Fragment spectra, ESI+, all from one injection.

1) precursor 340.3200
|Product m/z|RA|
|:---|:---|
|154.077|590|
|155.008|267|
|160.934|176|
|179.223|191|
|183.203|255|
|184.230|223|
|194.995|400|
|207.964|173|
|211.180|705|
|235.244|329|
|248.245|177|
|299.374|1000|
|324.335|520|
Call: Best ion formula, uncertain: C21H42NO2+. This scan alone may not settle the call. Much of the strong signal is not assigned to this ion. Retention 1334 s.

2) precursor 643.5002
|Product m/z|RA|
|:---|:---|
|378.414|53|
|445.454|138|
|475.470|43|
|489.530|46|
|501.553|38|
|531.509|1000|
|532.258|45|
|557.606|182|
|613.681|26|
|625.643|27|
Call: Reads as inorganic or metal-containing ion. Retention 1338 s.

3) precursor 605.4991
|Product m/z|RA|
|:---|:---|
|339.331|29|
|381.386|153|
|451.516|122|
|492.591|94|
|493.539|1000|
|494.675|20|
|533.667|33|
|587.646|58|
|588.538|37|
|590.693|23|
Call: Reads as inorganic or metal-containing ion. Retention 1340 s.

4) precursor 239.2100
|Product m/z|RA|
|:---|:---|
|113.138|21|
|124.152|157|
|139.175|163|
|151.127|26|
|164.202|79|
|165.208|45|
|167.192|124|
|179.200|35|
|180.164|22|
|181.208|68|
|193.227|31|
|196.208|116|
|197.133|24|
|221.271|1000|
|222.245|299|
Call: Best ion formula, uncertain: C14H27N2O+. This scan alone may not settle the call. Much of the strong signal is not assigned to this ion. Retention 1340 s.

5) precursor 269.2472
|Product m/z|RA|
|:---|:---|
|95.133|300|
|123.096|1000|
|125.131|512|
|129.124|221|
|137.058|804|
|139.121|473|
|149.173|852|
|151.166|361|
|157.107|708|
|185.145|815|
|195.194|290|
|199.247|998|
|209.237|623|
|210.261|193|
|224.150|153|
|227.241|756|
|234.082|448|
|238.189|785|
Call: The ion is C17H33O2+. This scan alone may not settle the call. Much of the strong signal is not assigned to this ion. Retention 1342 s.

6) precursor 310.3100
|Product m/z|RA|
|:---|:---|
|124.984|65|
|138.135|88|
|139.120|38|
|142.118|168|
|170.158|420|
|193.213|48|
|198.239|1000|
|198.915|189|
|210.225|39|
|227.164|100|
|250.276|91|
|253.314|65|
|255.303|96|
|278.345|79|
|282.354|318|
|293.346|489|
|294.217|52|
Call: Best ion formula, uncertain: C20H40NO+. Much of the strong signal is not assigned to this ion. Retention 1346 s.

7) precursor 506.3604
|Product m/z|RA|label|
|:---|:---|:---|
|95.086|8||
|104.107|368|C5H14NO+|
|109.101|9||
|125.000|37|C2H6O4P+|
|181.026|95|C5H10O5P+|
|184.073|139|C5H15NO4P+|
|240.100|139|C8H19NO5P+|
|365.305|93|C23H41O3+|
|506.360|1000|precursor|
Call: Likely formula C26H52NO6P ([M+H]+, ion C26H53NO6P+). Likely class: Glycerophospholipids. Retention 1349 s.

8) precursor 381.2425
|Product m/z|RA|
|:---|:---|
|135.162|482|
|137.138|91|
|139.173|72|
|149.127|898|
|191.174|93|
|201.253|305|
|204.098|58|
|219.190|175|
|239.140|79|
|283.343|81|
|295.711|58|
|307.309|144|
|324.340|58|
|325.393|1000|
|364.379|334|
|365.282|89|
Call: Best ion formula, uncertain: C25H33O3+. This scan alone may not settle the call. Much of the strong signal is not assigned to this ion. Retention 1351 s.

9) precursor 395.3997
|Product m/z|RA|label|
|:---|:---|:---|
|95.086|9||
|97.101|6||
|98.097|6||
|109.101|12|C8H13+|
|111.117|6||
|123.117|251|C9H15+|
|135.080|7||
|138.128|20|C9H16N+|
|140.143|27|C9H18N+|
|149.060|8||
|151.148|5||
|153.139|12|C9H17N2+|
|155.011|10||
|163.112|11|C11H15O+|
|256.264|33|C16H34NO+|
|322.311|198|C21H40NO+ (C4H11N lost)|
|339.209|34||
|378.374|174|C25H48NO+ (NH3 lost)|
|395.400|1000|precursor|
Call: [M+H]+ of C25H50N2O; a weak lead is N-(2,2,6,6-tetramethylpiperidin-4-yl)hexadecanamide, CCCCCCCCCCCCCCCC(=O)NC1CC(C)(C)NC(C)(C)C1 or something close to it. Likely class: Fatty Acyls. Retention 1351 s.
Candidates for C25H50N2O [M+H]+, with the chance of each: 0.65 N-(2,2,6,6-tetramethylpiperidin-4-yl)hexadecanamide, CCCCCCCCCCCCCCCC(=O)NC1CC(C)(C)NC(C)(C)C1; 0.35 none of these

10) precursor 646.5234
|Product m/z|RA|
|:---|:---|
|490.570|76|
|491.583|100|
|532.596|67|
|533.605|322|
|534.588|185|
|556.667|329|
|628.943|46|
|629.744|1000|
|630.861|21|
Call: Reads as inorganic or metal-containing ion. This scan alone may not settle the call. Retention 1355 s.

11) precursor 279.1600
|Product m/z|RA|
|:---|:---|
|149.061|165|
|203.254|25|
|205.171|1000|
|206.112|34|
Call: The ion is C16H23O4+. This scan alone may not settle the call. Much of the strong signal is not assigned to this ion. Retention 1361 s.

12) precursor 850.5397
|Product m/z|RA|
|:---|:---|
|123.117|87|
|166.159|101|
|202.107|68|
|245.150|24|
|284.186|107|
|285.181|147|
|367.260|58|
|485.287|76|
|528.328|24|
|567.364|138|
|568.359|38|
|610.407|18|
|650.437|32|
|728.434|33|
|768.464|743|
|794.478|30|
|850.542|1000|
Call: Fragments with one fitting formula: 166.159 C11H20N+, 123.117 C9H15+. Retention 1361 s.

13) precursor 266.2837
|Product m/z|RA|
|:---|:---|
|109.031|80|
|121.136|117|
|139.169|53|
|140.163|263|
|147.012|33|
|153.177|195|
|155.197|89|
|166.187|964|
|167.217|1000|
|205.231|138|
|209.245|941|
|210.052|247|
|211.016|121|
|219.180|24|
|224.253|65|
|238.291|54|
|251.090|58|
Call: Best ion formula, uncertain: C18H36N+. This scan alone may not settle the call. Much of the strong signal is not assigned to this ion. Retention 1363 s.

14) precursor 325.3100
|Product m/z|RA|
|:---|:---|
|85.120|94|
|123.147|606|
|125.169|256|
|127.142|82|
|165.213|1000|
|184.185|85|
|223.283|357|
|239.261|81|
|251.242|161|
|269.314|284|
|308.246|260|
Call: The ion is C21H41O2+. This scan alone may not settle the call. Much of the strong signal is not assigned to this ion. Retention 1363 s.

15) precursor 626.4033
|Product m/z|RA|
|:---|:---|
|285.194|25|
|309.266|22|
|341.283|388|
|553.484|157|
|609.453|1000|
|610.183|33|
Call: The ion is C37H56NO7+. This scan alone may not settle the call. Much of the strong signal is not assigned to this ion. Retention 1365 s.

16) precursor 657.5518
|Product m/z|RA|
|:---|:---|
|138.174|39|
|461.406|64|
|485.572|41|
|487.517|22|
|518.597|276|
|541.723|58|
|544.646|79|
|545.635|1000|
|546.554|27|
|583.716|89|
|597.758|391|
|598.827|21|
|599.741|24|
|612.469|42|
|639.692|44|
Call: Reads as inorganic or metal-containing ion. This scan alone may not settle the call. Retention 1367 s.

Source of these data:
Organism or sample type: Homo sapiens
MS platform: LTQ Orbitrap Velos
Study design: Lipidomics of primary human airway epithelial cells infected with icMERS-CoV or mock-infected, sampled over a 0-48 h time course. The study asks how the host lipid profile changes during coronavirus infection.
Material: primary human airway epithelial cells
Treatment: icMERS-CoV infection
Time: 48 h
Method: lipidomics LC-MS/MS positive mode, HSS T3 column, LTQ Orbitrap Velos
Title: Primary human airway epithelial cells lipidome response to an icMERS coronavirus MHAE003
